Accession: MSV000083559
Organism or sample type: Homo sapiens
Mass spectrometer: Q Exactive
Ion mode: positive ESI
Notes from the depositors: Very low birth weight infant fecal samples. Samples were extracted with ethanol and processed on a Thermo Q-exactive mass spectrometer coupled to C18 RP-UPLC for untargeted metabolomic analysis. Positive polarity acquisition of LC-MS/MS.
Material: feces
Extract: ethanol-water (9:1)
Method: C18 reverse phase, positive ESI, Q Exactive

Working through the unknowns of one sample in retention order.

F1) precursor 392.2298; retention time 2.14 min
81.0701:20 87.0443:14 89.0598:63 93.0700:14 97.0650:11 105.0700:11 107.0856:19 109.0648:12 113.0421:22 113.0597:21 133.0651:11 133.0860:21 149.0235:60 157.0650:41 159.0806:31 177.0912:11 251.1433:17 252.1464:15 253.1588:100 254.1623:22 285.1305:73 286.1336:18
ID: By mass alone: 107.0856 C8H11+, 105.0700 C8H9+, 93.0700 C7H9+, 89.0598 C4H9O2+, 87.0443 C4H7O2+, 81.0701 C6H9+.

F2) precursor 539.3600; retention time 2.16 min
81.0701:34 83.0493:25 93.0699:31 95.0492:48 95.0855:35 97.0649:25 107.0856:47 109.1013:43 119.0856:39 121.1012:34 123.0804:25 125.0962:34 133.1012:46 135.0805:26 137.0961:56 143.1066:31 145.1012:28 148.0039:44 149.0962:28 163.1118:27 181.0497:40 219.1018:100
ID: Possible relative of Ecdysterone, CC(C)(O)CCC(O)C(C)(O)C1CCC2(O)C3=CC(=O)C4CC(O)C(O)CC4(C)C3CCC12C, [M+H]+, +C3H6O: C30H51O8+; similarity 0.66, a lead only. Tentative formulas, best first: C30H51O8+ (score 0.18, explains 95%). By mass alone: 145.1012 C11H13+, 133.1012 C10H13+, 119.0856 C9H11+, 109.1013 C8H13+, 107.0856 C8H11+, 95.0855 C7H11+, 93.0699 C7H9+, 81.0701 C6H9+.

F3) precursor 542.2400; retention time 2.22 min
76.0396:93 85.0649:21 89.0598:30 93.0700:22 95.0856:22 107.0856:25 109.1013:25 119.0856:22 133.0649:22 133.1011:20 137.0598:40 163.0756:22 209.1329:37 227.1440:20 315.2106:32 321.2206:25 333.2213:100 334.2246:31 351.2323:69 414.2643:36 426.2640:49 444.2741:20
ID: Tentative formulas, best first: C29H36NO9+ (score 0.38, explains 96%); C26H40NO9S+ (score 0.25, explains 100%). By mass alone: 133.1011 C10H13+, 119.0856 C9H11+, 109.1013 C8H13+, 107.0856 C8H11+, 95.0856 C7H11+, 93.0700 C7H9+, 89.0598 C4H9O2+, 76.0396 C2H6NO2+.
